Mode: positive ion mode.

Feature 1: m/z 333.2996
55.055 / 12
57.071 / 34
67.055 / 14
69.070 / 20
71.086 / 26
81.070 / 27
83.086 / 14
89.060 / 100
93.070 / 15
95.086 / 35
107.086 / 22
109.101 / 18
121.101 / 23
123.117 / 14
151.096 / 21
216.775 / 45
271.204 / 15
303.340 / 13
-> Tentative composition C19H41O4+. Confidence 0.54. Observed at 9.9 min.
Peaks: 55.055: C4H7+ | 57.071: C4H9+ | 67.055: C5H7+ | 69.070: C5H9+ | 71.086: C5H11+ | 81.070: C6H9+ | 83.086: C6H11+ | 93.070: C7H9+ | 95.086: C7H11+ | 107.086: C8H11+ | 109.101: C8H13+ | 123.117: C9H15+ | 151.096: C6H15O4+
Structure candidates for C19H40O4 [M+H]+, most likely first: 2-[2-(2-tridecoxyethoxy)ethoxy]ethanol, CCCCCCCCCCCCCOCCOCCOCCO, p=18% | 1-O-(2R-hydroxy-hexadecyl)-glycerol, CCCCCCCCCCCCCCC(O)COCC(O)CO, p=12% | 2,12-diethyl-2,12-dimethyltridecane-1,3,11,13-tetrol, CCC(C)(CO)C(O)CCCCCCCC(O)C(C)(CC)CO, p=5% | 1-O-(1-hydroxyhexadecyl)-glycerol, CCCCCCCCCCCCCCCC(O)OCC(O)CO, p=4% | 3-(2-methoxypentadecoxy)propane-1,2-diol, CCCCCCCCCCCCCC(COCC(O)CO)OC, p=3% | not listed, p=58%

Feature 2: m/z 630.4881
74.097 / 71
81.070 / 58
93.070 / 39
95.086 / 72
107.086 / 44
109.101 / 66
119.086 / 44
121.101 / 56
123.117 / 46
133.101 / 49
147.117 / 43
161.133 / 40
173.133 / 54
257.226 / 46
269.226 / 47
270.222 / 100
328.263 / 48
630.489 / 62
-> Tentative composition C42H64NO3+. Another ion of the same compound would help confirm this. Confidence 0.85. Observed at 9.9 min.
Peaks: 74.097: C4H12N+ | 81.070: C6H9+ | 93.070: C7H9+ | 95.086: C7H11+ | 107.086: C8H11+ | 109.101: C8H13+ | 119.086: C9H11+ | 123.117: C9H15+ | 147.117: C11H15+ | 161.133: C12H17+ | 173.133: C13H17+ | 257.226: C19H29+ | 269.226: C20H29+ | 270.222: C19H28N+ | 630.489: C42H64NO3+ precursor

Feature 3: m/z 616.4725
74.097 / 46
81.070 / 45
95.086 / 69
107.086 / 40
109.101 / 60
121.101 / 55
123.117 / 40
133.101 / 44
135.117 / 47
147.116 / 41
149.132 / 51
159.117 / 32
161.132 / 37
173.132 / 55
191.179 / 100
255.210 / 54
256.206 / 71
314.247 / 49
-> Low-mass fragments fit 149.132 C11H17+, 135.117 C10H15+, 123.117 C9H15+, 109.101 C8H13+, 107.086 C8H11+, 95.086 C7H11+, 81.070 C6H9+, 74.097 C4H12N+. Observed at 9.9 min.

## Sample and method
Source given for the study: environmental samples
Acquired on: Q Exactive HF
Preparation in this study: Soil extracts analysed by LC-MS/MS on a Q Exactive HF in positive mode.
Material: forest soil
Method: positive mode LC-MS/MS, Q Exactive HF
Setting: forest
Study: Tuebingen Forest Soil Meta-Metabolome
Keywords: Soil, Meta-Metabolome
